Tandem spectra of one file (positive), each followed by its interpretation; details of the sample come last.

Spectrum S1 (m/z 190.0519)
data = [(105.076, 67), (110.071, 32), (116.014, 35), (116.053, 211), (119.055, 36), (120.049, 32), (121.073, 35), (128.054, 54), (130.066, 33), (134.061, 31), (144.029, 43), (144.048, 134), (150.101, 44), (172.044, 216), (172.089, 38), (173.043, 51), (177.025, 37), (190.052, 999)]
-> Neutral losses: H2O to 172.044, CH2O2 to 144.048, C2H2O3 to 116.053. Candidate ion formulas, none certain: C7H12NO3S+ (41% of fragment height). If right, neutral C7H11NO3S, [M+H]+. Elutes at 3.0 min.

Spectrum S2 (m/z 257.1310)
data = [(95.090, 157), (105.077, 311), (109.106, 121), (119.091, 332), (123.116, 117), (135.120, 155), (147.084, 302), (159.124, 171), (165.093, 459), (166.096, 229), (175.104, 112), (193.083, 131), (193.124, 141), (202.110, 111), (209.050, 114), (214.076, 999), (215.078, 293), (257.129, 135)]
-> Low-mass fragments fit 165.093 C10H13O2+. Elutes at 3.1 min.

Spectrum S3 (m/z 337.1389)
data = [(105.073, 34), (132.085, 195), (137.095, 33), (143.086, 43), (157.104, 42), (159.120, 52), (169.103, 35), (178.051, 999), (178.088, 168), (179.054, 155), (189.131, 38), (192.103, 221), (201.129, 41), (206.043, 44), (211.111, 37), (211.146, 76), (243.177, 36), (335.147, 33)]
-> Tentative composition C16H21N2O6+. Elutes at 3.1 min.

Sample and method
Organisms in the study include: Trachymyrmex septentrionalis, Trichoderma sp. JKS1884
Instrument: maXis
Sample metadata: material: fungus garden; treatment: untreated (dry); time: day 4; extract: dichloromethane:methanol 2:1
Title: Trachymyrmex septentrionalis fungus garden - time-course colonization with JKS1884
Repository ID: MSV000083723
